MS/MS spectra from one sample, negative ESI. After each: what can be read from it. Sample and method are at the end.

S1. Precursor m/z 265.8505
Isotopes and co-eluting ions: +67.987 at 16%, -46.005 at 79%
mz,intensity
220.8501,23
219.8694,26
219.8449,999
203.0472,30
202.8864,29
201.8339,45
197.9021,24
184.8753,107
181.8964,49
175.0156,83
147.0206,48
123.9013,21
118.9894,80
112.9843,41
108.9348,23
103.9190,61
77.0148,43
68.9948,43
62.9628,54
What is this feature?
Likely inorganic or metal-containing ion. A better scan would help confirm this. Retention 2.3 min. Collision energy 40.

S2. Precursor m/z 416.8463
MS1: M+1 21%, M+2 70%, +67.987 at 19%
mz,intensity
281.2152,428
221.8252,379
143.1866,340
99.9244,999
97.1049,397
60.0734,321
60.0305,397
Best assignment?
Likely inorganic or metal-containing ion. A better scan would help confirm this. Retention 2.3 min. Collision energy 40.

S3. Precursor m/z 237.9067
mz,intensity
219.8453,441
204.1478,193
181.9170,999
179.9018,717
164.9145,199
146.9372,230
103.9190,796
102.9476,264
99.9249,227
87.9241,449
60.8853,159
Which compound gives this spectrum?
Likely inorganic or metal-containing ion. The spectrum may be mixed. Retention 2.3 min. Collision energy 40.

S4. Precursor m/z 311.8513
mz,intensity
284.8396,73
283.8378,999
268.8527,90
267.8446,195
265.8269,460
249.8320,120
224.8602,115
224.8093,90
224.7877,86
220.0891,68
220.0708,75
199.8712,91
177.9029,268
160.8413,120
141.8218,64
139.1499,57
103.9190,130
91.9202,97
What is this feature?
Likely inorganic or metal-containing ion. The spectrum may be mixed. Retention 2.3 min. Collision energy 40.

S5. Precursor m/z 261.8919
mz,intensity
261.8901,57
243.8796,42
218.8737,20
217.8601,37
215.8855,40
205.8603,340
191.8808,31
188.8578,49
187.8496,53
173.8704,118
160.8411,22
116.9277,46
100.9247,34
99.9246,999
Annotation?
Likely inorganic or metal-containing ion. The spectrum may be mixed. Retention 2.3 min. Collision energy 40.

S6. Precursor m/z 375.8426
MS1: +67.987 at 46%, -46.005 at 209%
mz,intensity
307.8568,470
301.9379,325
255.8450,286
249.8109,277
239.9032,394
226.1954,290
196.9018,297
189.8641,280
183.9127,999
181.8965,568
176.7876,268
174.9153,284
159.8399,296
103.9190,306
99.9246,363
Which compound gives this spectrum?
Likely inorganic or metal-containing ion. A better scan would help confirm this. Retention 2.3 min. Collision energy 40.

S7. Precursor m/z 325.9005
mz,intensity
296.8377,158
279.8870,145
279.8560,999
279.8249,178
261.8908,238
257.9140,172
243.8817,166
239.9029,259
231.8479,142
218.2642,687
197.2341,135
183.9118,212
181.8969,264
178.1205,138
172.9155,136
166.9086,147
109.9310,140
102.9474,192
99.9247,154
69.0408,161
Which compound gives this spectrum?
Likely inorganic or metal-containing ion. The spectrum may be mixed. Retention 2.4 min. Collision energy 40.

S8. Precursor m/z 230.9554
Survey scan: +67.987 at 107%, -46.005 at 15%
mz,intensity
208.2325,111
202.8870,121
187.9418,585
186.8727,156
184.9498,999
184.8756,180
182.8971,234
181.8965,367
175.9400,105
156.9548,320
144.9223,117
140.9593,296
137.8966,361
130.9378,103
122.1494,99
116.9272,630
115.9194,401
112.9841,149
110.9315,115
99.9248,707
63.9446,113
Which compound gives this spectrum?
Likely inorganic or metal-containing ion. Retention 2.3 min. Collision energy 40.

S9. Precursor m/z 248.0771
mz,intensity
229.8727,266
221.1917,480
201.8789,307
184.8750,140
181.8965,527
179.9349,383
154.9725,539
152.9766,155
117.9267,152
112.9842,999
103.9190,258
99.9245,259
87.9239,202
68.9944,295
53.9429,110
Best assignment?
Likely inorganic or metal-containing ion. A better scan would help confirm this. The spectrum may be mixed. Retention 2.3 min. Collision energy 40.

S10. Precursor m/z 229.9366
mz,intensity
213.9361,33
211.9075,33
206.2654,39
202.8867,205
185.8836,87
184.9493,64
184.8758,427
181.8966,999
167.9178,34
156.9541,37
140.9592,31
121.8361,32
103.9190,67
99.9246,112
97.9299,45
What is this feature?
Likely inorganic or metal-containing ion. The spectrum may be mixed. Retention 2.3 min. Collision energy 40.

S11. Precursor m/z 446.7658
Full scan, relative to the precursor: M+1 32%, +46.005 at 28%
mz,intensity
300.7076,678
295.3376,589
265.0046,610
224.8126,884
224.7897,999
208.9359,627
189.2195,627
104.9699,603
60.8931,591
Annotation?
Likely inorganic or metal-containing ion. Retention 2.3 min. Collision energy 40.

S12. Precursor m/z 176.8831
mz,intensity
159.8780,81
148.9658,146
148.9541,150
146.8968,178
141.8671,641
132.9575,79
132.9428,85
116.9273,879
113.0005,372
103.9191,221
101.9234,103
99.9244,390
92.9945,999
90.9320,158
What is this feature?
Likely inorganic or metal-containing ion. The spectrum may be mixed. Retention 2.2 min. Collision energy 40.

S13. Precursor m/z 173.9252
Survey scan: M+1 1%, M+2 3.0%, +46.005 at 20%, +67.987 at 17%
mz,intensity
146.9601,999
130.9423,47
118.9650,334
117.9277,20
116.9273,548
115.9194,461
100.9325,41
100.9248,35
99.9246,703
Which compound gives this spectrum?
Likely inorganic or metal-containing ion. Retention 2.3 min. Collision energy 40.

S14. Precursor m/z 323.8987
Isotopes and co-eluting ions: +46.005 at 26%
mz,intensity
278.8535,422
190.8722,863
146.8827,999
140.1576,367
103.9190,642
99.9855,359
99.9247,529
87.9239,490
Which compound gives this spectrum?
Likely inorganic or metal-containing ion. Retention 2.3 min. Collision energy 40.

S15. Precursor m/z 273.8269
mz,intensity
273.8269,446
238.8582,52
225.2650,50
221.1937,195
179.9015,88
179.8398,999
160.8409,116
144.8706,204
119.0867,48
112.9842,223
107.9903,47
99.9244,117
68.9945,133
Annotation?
Likely inorganic or metal-containing ion. Retention 2.3 min. Collision energy 40.

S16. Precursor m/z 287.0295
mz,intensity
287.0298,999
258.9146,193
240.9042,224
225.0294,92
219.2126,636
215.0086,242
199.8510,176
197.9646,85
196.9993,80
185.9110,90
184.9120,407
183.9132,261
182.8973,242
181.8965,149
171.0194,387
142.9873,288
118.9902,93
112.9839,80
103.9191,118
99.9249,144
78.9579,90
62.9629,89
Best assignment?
Composition C9H13NaO7P-; not identified further. Another ion of the same compound would help confirm this. Some main peaks are unassigned, so the spectrum may be mixed. The spectrum may be mixed. Retention 2.2 min. Collision energy 40.

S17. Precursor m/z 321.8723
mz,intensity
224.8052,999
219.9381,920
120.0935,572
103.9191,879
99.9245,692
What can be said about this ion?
Likely inorganic or metal-containing ion. Retention 2.4 min. Collision energy 40.

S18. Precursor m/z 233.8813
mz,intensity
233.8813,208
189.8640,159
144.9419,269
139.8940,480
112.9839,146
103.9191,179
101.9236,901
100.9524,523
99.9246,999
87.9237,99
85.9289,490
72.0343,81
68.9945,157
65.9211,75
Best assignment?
Likely inorganic or metal-containing ion. The spectrum may be mixed. Retention 2.3 min. Collision energy 40.

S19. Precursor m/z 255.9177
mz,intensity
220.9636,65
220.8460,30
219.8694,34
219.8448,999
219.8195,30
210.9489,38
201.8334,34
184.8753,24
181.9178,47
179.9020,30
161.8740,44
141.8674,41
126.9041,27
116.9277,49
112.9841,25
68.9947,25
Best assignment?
Likely inorganic or metal-containing ion. The spectrum may be mixed. Retention 2.3 min. Collision energy 40.

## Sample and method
Species: Edwardsiella tarda
Instrument: Agilent 6470A
Strain: ATCC 15947
Medium: M9 minimal medium
Treatment: exogenous L-arginine
Material: Bacterial cells
Time: 5 h
Sample: sample source: Wild-type
Dataset: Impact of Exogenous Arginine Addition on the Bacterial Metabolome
